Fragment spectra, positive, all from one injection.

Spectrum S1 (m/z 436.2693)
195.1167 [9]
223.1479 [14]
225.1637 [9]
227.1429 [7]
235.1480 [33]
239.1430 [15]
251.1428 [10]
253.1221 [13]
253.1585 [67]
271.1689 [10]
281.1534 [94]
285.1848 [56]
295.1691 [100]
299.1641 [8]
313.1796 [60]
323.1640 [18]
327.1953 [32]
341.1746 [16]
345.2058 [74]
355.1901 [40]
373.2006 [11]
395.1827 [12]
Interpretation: Likely formula C24H34O6 ([M+NH4]+, ion C24H38NO6+). Some main peaks are unassigned, so the spectrum may be mixed. Retention 2216 s.

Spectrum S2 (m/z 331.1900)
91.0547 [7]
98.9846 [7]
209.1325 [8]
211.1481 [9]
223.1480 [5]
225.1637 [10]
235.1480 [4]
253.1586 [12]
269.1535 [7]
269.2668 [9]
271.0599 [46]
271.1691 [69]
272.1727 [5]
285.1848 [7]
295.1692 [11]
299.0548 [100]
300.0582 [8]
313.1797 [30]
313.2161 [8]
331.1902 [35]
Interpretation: Composition C20H27O4+; not identified further. Another ion of the same compound would help confirm this. Retention 2196 s.

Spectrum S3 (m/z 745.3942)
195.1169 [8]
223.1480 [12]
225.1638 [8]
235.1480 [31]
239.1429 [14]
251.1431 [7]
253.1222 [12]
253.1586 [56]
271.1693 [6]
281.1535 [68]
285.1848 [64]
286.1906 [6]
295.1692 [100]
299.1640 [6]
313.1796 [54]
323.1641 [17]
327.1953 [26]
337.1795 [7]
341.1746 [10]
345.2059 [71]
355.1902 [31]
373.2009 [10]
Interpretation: Best ion formula, uncertain: C44H57O10+. Retention 2218 s.
Peak assignments: 373.2009: C22H29O5+; 355.1902: C22H27O4+; 345.2059: C21H29O4+; 341.1746: C21H25O4+; 337.1795: C22H25O3+; 327.1953: C21H27O3+; 323.1641: C21H23O3+; 313.1796: C20H25O3+; 299.1640: C19H23O3+; 295.1692: C20H23O2+; 285.1848: C19H25O2+; 281.1535: C19H21O2+; 271.1693: C18H23O2+; 253.1586: C18H21O+; 253.1222: C17H17O2+; 251.1431: C18H19O+; 239.1429: C17H19O+; 235.1480: C18H19+; 225.1638: C17H21+; 223.1480: C17H19+; 195.1169: C15H15+

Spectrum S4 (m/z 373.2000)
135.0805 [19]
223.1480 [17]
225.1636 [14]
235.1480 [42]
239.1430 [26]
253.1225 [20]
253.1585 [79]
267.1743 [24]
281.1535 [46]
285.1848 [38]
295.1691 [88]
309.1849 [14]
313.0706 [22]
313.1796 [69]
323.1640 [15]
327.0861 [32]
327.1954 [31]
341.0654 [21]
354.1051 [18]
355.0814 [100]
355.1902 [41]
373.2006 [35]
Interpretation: Composition C22H29O5+; not identified further. Retention 2194 s.
Peak assignments: 373.2006: C22H29O5+ precursor; 355.1902: C22H27O4+ (loss of H2O); 327.1954: C21H27O3+ (loss of CH2O2); 323.1640: C21H23O3+ (loss of CH6O2); 313.1796: C20H25O3+ (loss of C2H4O2); 309.1849: C21H25O2+ (loss of CH2O2 + H2O); 295.1691: C20H23O2+ (loss of C2H6O3); 285.1848: C19H25O2+ (loss of C3H4O3); 281.1535: C19H21O2+ (loss of C3H8O3); 267.1743: C19H23O+ (loss of C3H6O4); 253.1585: C18H21O+ (loss of C4H8O4); 253.1225: C17H17O2+ (loss of C5H12O3); 239.1430: C17H19O+ (loss of C5H10O4); 235.1480: C18H19+ (loss of C4H10O5); 225.1636: C17H21+ (loss of C5H8O5); 223.1480: C17H19+ (loss of C5H10O5); 135.0805: C9H11O+

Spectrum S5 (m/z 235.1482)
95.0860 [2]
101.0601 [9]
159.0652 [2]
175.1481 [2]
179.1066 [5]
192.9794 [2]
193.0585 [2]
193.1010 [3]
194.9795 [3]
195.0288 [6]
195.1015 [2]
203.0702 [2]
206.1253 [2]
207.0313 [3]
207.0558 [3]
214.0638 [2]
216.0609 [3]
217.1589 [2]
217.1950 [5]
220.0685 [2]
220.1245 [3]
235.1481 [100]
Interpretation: Composition C18H19+; not identified further. Another ion of the same compound would help confirm this. Retention 2203 s.

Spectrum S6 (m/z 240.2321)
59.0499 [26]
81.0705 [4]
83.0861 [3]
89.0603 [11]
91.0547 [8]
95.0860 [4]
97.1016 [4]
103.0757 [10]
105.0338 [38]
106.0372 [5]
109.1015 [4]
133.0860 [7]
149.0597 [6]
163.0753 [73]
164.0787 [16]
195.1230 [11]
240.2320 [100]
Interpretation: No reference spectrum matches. No formula scored well. Low-mass fragments fit 109.1015 C8H13+, 95.0860 C7H11+, 59.0499 C3H7O+. Retention 2179 s.

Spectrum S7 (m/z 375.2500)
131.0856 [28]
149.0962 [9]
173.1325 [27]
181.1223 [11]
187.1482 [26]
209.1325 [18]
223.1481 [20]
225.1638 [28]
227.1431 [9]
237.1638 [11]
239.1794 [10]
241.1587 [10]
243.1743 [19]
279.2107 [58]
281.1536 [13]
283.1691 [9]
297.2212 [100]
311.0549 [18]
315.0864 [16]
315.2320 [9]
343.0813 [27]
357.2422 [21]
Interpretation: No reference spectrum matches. No formula scored well. Low-mass fragments fit 173.1325 C13H17+, 149.0962 C10H13O+, 131.0856 C10H11+. Retention 2184 s.

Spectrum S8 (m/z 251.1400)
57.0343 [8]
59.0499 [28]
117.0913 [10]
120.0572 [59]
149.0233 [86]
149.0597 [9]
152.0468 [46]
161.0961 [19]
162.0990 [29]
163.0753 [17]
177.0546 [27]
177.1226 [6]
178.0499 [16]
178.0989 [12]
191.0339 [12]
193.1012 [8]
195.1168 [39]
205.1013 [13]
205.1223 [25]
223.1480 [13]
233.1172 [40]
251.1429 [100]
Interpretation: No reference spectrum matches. No formula scored well. Low-mass fragments fit 117.0913 C6H13O2+. Retention 2221 s.

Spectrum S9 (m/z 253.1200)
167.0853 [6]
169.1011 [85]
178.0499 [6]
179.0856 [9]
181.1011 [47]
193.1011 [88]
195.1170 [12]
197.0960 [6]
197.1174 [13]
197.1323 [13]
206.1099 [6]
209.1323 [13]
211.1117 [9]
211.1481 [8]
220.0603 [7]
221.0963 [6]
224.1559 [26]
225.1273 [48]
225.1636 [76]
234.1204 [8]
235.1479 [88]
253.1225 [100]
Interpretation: Best ion formula, uncertain: C17H17O2+. Retention 2209 s.
Peak assignments: 253.1225: C17H17O2+ precursor; 225.1273: C16H17O+ (loss of CO); 221.0963: C16H13O+ (loss of CH4O); 211.1117: C15H15O+ (loss of C2H2O); 209.1323: C16H17+ (loss of CO2); 197.1323: C15H17+ (loss of C2O2); 197.0960: C14H13O+ (loss of C3H4O); 195.1170: C15H15+ (loss of C2H2O2); 193.1011: C15H13+ (loss of C2H4O2); 181.1011: C14H13+ (loss of C3H4O2); 179.0856: C14H11+ (loss of C3H6O2); 169.1011: C13H13+ (loss of C4H4O2); 167.0853: C13H11+ (loss of C4H6O2)

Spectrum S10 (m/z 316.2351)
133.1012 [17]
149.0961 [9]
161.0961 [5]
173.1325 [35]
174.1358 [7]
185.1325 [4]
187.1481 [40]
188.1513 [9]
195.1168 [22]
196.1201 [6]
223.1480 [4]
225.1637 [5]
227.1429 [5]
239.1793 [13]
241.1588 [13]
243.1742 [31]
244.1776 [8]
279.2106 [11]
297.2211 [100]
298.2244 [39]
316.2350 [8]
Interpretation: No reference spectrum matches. No formula scored well. Low-mass fragments fit 133.1012 C10H13+. Retention 2236 s.

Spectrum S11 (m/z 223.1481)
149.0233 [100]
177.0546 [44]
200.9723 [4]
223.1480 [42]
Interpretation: Composition C17H19+; not identified further. May be an in-source fragment. Some main peaks are unassigned, so the spectrum may be mixed. Retention 2210 s.

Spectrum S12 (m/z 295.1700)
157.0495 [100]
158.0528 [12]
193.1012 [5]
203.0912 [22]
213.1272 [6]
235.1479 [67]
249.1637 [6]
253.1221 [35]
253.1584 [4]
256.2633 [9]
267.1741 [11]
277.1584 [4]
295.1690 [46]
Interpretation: Composition C20H23O2+; not identified further. Retention 2195 s.

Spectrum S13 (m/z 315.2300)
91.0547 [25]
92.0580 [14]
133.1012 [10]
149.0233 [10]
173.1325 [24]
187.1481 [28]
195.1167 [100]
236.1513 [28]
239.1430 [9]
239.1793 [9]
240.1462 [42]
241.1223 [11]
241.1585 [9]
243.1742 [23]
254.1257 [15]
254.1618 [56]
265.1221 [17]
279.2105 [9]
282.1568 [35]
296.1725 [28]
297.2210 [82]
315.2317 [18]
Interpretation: Best ion formula, uncertain: C21H31O2+. Some main peaks are unassigned, so the spectrum may be mixed. Retention 2226 s.

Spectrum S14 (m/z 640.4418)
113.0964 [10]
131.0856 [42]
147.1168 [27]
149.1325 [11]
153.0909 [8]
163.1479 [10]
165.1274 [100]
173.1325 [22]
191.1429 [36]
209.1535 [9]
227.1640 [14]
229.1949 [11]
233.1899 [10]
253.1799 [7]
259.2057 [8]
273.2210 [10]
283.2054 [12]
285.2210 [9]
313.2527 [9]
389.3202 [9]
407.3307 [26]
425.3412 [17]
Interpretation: Likely formula C35H58O9 ([M+NH4]+, ion C35H62NO9+). Retention 2190 s.
Peak assignments: 313.2527: C22H33O+; 285.2210: C20H29O+; 283.2054: C20H27O+; 273.2210: C19H29O+; 259.2057: C18H27O+; 253.1799: C15H25O3+; 233.1899: C16H25O+; 229.1949: C17H25+; 227.1640: C13H23O3+; 209.1535: C13H21O2+; 191.1429: C13H19O+; 173.1325: C13H17+; 165.1274: C11H17O+; 163.1479: C12H19+; 153.0909: C9H13O2+; 149.1325: C11H17+; 147.1168: C11H15+; 131.0856: C10H11+; 113.0964: C7H13O+

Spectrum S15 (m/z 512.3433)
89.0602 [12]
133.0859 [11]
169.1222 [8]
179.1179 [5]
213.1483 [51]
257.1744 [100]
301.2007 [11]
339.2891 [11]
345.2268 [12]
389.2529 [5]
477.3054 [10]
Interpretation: Likely formula C24H46O10 ([M+NH4]+, ion C24H50NO10+). Retention 2192 s.

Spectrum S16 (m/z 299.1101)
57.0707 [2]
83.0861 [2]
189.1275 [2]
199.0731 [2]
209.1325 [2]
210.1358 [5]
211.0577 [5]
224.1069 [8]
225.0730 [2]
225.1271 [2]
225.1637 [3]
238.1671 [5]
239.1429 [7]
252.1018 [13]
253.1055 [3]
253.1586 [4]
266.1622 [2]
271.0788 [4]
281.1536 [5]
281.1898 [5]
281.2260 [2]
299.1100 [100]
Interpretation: Reads as calcium adduct ion (CaC12H23N2O2S+). Retention 2185 s.

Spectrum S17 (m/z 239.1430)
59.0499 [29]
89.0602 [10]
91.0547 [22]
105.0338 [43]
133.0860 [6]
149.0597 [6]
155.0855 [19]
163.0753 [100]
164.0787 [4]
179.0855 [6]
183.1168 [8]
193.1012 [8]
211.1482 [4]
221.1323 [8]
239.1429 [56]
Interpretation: Best ion formula, uncertain: C17H19O+. Retention 2212 s.
Peak assignments: 239.1429: C17H19O+ precursor; 221.1323: C17H17+ (loss of H2O); 211.1482: C16H19+ (loss of CO); 193.1012: C15H13+ (loss of C2H6O); 183.1168: C14H15+ (loss of C3H4O); 179.0855: C14H11+ (loss of C3H8O); 155.0855: C12H11+ (loss of C5H8O); 105.0338: C7H5O+ (loss of C10H14); 91.0547: C7H7+ (loss of C10H12O); 59.0499: C3H7O+ (loss of C14H12)

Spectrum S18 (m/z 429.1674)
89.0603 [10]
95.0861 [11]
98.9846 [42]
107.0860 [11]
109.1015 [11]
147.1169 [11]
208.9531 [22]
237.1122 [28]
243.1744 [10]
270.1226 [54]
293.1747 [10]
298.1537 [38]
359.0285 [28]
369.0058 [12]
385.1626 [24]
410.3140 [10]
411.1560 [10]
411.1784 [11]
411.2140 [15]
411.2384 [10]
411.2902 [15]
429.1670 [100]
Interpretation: Likely formula C22H30O6 ([M+K]+, ion C22H30KO6+). Another ion of the same compound would help confirm this. Retention 2235 s.
Peak assignments: 429.1670: C22H30KO6+ precursor; 293.1747: C17H25O4+ (loss of C5H5KO2); 243.1744: C17H23O+ (loss of C5H7KO5); 237.1122: C13H17O4+ (loss of C9H13KO2); 147.1169: C11H15+; 109.1015: C8H13+; 107.0860: C8H11+; 98.9846: C2H4KO2+; 95.0861: C7H11+

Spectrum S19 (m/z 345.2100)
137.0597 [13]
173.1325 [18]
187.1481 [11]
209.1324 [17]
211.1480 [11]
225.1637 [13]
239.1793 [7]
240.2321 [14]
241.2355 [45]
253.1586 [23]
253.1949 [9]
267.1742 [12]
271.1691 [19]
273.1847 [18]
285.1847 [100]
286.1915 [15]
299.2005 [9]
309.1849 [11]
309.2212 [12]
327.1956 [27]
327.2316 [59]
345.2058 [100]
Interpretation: Reads as calcium adduct ion (CaC17H36NOCl+). Retention 2193 s.

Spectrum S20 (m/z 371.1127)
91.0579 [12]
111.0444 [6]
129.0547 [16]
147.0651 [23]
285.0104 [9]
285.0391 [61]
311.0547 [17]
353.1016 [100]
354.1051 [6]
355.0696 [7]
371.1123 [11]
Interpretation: Likely formula C20H18O7 ([M+H]+, ion C20H19O7+). Retention 2185 s.

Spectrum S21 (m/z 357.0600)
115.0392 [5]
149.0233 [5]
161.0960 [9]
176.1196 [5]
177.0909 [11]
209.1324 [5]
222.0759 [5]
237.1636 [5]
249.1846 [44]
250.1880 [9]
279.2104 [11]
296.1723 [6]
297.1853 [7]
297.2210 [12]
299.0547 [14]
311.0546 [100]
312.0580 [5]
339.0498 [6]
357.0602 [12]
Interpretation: Likely formula C18H12O8 ([M+H]+, ion C18H13O8+). Retention 2177 s.

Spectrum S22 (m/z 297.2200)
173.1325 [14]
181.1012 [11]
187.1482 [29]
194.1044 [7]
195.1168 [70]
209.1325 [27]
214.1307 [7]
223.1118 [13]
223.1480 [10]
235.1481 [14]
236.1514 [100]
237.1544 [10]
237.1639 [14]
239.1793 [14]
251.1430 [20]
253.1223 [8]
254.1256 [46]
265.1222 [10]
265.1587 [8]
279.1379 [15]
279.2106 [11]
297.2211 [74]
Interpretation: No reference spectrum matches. No formula scored well. Losses from the precursor: H2O to 279.2106. Low-mass fragments fit 173.1325 C13H17+. Retention 2227 s.

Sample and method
Organism: Aspergillus nidulans
Mass spectrometer: Q Exactive
Preparation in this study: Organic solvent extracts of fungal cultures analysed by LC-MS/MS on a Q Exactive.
Study design: Aspergillus nidulans wild type is compared with a strain in which the histone deacetylase RpdA is knocked down, to see how HDAC loss changes the secondary metabolome. Three biological replicates of each strain were extracted with organic solvent.
Sample: extract: organic solvent extract; genotype: wild type; strain: FGSC A4
Title: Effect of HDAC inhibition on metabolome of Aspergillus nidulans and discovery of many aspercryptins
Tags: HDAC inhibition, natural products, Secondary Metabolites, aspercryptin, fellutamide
